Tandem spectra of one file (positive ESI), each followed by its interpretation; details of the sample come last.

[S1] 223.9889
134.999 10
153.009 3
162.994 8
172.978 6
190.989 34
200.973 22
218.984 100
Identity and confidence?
Reads as metal adduct ion. RT 0.5 min.

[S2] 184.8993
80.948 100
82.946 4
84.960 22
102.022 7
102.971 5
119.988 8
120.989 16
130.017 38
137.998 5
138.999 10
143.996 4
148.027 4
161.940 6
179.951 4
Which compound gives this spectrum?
Reads as inorganic or metal-containing ion. A better scan would help confirm this. RT 0.7 min.

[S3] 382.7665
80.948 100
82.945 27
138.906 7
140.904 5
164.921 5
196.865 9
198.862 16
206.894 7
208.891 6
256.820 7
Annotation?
Reads as inorganic or metal-containing ion. RT 0.7 min.

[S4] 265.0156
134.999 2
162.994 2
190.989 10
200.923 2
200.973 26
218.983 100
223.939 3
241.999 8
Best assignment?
Reads as metal adduct ion. RT 0.5 min.

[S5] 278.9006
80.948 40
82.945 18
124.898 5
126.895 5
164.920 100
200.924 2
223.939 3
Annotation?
Reads as inorganic or metal-containing ion. RT 0.7 min.

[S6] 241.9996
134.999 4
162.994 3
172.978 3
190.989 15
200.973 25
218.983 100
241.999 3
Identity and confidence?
Reads as inorganic or metal-containing ion. RT 0.5 min.

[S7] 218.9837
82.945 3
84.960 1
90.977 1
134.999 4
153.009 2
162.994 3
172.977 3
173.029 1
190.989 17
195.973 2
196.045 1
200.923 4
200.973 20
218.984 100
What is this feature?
Reads as inorganic or metal-containing ion. RT 0.6 min.

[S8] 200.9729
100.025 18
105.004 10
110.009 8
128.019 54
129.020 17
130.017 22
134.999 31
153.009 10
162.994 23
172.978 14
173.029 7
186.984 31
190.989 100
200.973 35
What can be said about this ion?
Probably not a sample metabolite as such: calcium adduct ion, CaC8H3NO3+. A better scan would help confirm this. RT 0.5 min.

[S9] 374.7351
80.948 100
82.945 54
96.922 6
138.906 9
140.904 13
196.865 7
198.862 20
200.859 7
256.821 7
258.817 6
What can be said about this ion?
Reads as inorganic or metal-containing ion. RT 0.6 min.

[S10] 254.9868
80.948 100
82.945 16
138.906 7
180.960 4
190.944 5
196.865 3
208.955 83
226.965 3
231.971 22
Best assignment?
Reads as inorganic or metal-containing ion. RT 0.6 min.

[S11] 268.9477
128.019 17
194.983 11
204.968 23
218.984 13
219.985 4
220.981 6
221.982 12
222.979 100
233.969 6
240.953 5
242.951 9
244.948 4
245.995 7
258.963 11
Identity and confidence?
Reads as inorganic or metal-containing ion. RT 0.5 min.

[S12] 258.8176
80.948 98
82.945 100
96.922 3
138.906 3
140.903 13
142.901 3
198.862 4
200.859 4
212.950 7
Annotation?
Reads as inorganic or metal-containing ion. RT 0.7 min.

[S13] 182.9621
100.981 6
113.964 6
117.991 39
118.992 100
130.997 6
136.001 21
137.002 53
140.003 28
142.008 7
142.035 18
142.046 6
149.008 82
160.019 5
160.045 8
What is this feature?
Reads as inorganic or metal-containing ion. A better scan would help confirm this. RT 0.5 min.

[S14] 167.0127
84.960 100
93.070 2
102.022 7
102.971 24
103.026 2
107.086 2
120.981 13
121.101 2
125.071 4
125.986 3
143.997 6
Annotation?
Reads as inorganic or metal-containing ion. RT 0.5 min.

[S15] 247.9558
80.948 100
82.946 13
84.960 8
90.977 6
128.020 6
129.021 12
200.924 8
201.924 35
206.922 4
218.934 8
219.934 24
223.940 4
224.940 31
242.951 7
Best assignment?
Reads as inorganic or metal-containing ion. RT 0.6 min.

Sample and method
Source given for the study: environmental samples
Acquired on: Q Exactive
Study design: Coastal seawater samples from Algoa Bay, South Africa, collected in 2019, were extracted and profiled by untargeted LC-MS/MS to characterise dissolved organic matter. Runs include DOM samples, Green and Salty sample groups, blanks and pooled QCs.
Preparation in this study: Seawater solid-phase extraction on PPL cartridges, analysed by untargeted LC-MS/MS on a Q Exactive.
Extract: PPL solid-phase extraction
Material: coastal sea water DOM
Title: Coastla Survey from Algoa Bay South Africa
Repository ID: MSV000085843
